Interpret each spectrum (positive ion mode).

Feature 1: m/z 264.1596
55.0540 14 C4H7+
57.0697 3
67.0540 6 C5H7+
69.0696 12 C5H9+
70.0649 7 C4H8N+
71.0681 3
79.0540 5 C6H7+
81.0696 10 C6H9+
83.0853 10 C6H11+
88.0755 64 C4H10NO+
89.0788 22
93.0697 5 C7H9+
95.0853 10 C7H11+
97.1010 4 C7H13+
107.0851 3
109.0646 5 C7H9O+
109.1012 5 C8H13+
110.0679 6
121.0646 23 C8H9O+
121.1010 6 C9H13+
122.0679 20
128.1068 24 C7H14NO+
129.1101 18
135.1166 6 C10H15+
149.0959 62 C10H13O+
150.0993 100
178.0940 5
235.8460 2
Interpretation: Ion C15H22NO3+, likely [M+H]+ of C15H21NO3; structure open. Estimated probability 0.94. It comes off at 1.0 min. Collision energy 35.
Candidates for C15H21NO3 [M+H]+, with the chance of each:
1-(4-methoxyphenyl)-2-methyl-2-morpholin-4-ylpropan-1-one, COc1ccc(C(=O)C(C)(C)N2CCOCC2)cc1 27%
1-(3-methoxyphenyl)-2-methyl-2-morpholin-4-ylpropan-1-one, COc1cccc(C(=O)C(C)(C)N2CCOCC2)c1 5%
2-(4-methoxyphenyl)-2-methyl-1-morpholin-4-ylpropan-1-one, COc1ccc(C(C)(C)C(=O)N2CCOCC2)cc1 4%
not listed 64%

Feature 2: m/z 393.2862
57.0696 58 C4H9+
60.0566 4
69.0697 4
71.0852 20 C5H11+
85.1009 16 C6H13+
89.0594 79
133.0855 44
177.1121 8
195.1221 100
210.1312 7
302.1858 4
303.1897 7
376.8468 5
377.2615 72
377.3242 8
Interpretation: Ion C21H37N4O3+, likely [M+NH4]+ of C21H33N3O3; structure open. Another ion of the same compound would help confirm this. Estimated probability 0.79. It comes off at 1.0 min. Collision energy 35.

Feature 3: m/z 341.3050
55.0540 13 C4H7+
56.0574 3
57.0332 37 C3H5O+
57.0696 100 C4H9+
58.0366 6
58.0730 19
67.0539 15 C5H7+
68.0574 5
69.0695 14 C5H9+
71.0852 43 C5H11+
72.0885 12
81.0695 20 C6H9+
82.0728 9
83.0852 15 C6H11+
85.1008 23 C6H13+
86.1041 8
89.0594 4
93.8576 3
95.0852 25 C7H11+
96.0885 10
97.1009 9 C7H13+
98.1044 6
103.0751 5 C5H11O2+
109.1008 15 C8H13+
110.1041 8
111.1165 3
123.1164 5 C9H15+
124.1199 4
Interpretation: Likely the lipid MG 18:0 (C21H42O4, [M+H-H2O]+). Estimated probability 0.89. It comes off at 1.0 min. Collision energy 35.

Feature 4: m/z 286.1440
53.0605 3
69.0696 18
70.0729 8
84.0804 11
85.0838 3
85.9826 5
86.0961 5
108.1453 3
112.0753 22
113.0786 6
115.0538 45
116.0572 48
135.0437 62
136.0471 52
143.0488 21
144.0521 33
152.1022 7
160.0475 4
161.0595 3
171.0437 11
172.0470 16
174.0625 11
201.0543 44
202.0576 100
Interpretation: Ion formula C17H20NO3+; adduct and structure open. Much of the strong signal is not assigned to this ion. It comes off at 1.0 min. Collision energy 35.

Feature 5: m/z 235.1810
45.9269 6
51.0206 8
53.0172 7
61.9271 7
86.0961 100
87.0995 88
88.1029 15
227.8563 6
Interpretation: Ion C14H23N2O+, likely [M+H]+ of C14H22N2O; structure open. Much of the strong signal is not assigned to this ion. It comes off at 1.1 min. Collision energy 35.

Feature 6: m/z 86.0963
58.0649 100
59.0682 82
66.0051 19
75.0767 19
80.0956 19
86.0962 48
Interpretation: Ion formula C5H12N+; adduct and structure open. Possibly formed in the source. It comes off at 1.1 min. Collision energy 35.

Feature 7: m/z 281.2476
55.0540 63 C4H7+
57.0696 42 C4H9+
59.0489 100 C3H7O+
67.0540 41 C5H7+
69.0696 65 C5H9+
71.0852 21 C5H11+
79.0540 13 C6H7+
81.0695 73 C6H9+
83.0489 8 C5H7O+
83.0852 48 C6H11+
89.0594 49
91.0540 15 C7H7+
93.0696 19 C7H9+
95.0852 54 C7H11+
97.0647 8 C6H9O+
97.1008 36 C7H13+
103.0751 17 C5H11O2+
105.0696 14 C8H9+
107.0853 12 C8H11+
109.1009 25 C8H13+
111.1165 11 C8H15+
119.0850 12 C9H11+
121.1009 11 C9H13+
123.1164 12 C9H15+
133.1009 13 C10H13+
147.1167 12 C11H15+
161.1320 9
179.1430 7 C12H19O+
Interpretation: Ion formula C18H33O2+; adduct and structure open. Estimated probability 1.00. The spectrum may be mixed. It comes off at 1.1 min. Collision energy 35.

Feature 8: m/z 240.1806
45.0333 9 C2H5O+
59.0489 100 C3H7O+
73.0282 3
89.0592 5 C4H9O2+
98.9609 3
103.0749 58 C5H11O2+
116.9716 3
147.1008 3
Interpretation: Tentatively Tetraglyme, COCCOCCOCCOCCOC (C10H22O5, [M+NH4]+). Estimated probability 0.55. It comes off at 1.1 min. Collision energy 35.
Candidates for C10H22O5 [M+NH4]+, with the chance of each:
Tetraglyme, COCCOCCOCCOCCOC 55%
not listed 45%

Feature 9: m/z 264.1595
59.0603 3
67.0540 4
70.0648 9 C4H8N+
71.0682 4
86.0598 4
88.0753 69 C4H10NO+
89.0787 25
91.0538 3
103.9320 3
109.0645 6 C7H9O+
110.0678 6
121.0643 23 C8H9O+
122.0676 27
128.1065 23 C7H14NO+
129.1099 21
141.8250 4
149.0957 64 C10H13O+
150.0990 100
Interpretation: Ion C15H22NO3+, likely [M+H]+ of C15H21NO3; structure open. Estimated probability 0.96. It comes off at 1.1 min. Collision energy 35.
Candidates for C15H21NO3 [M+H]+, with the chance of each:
1-(4-methoxyphenyl)-2-methyl-2-morpholin-4-ylpropan-1-one, COc1ccc(C(=O)C(C)(C)N2CCOCC2)cc1 27%
1-(3-methoxyphenyl)-2-methyl-2-morpholin-4-ylpropan-1-one, COc1cccc(C(=O)C(C)(C)N2CCOCC2)c1 5%
2-(4-methoxyphenyl)-2-methyl-1-morpholin-4-ylpropan-1-one, COc1ccc(C(C)(C)C(=O)N2CCOCC2)cc1 4%
not listed 64%

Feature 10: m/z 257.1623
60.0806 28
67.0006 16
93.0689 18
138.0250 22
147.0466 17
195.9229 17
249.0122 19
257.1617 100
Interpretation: Ion formula C14H22N2NaO+; adduct and structure open. Another ion of the same compound would help confirm this. It comes off at 1.2 min. Collision energy 35.

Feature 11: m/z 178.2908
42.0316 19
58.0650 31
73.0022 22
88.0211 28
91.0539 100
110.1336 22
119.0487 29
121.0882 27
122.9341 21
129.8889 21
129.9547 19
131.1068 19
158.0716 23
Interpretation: No confident formula. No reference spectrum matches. It comes off at 1.2 min. Collision energy 35.

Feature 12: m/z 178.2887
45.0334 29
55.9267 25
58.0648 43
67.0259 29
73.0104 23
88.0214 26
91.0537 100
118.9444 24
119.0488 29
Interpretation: No confident formula. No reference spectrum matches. It comes off at 1.2 min. Collision energy 35.

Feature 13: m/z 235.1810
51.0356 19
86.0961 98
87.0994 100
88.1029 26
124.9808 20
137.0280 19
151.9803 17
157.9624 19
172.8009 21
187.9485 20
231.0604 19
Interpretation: Ion formula C14H23N2O+; adduct and structure open. A better scan would help confirm this. Much of the strong signal is not assigned to this ion. It comes off at 1.2 min. Collision energy 35.

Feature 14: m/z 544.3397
86.0962 19 C5H12N+
104.1067 75 C5H14NO+
105.1102 5
124.9996 9 C2H6O4P+
146.9814 3
149.0959 3
184.0732 100 C5H15NO4P+
185.0766 8
186.0774 5
341.3053 2
Interpretation: Tentatively the lipid LPC 20:4 (C28H50NO7P, [M+H]+). Estimated probability 0.53. It comes off at 1.2 min. Collision energy 35.

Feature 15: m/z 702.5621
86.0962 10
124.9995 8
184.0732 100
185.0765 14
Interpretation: Likely the lipid SM 34:2;O2 (C39H77N2O6P, [M+H]+). What was isolated is the M+1 isotope of that ion. Estimated probability 0.88. It comes off at 1.2 min. Collision energy 35.

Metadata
Organism: Homo sapiens
MS platform: Thermo Orbitrap Fusion Lumos Tribrid
Study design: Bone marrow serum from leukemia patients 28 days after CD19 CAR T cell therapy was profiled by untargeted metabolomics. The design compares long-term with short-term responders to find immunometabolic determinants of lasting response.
Time: day 28 after CAR T infusion
Method: HILIC positive
Clinical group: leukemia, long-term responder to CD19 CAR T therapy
Treatment: CD19 CAR T cell therapy
Material: bone marrow serum
Data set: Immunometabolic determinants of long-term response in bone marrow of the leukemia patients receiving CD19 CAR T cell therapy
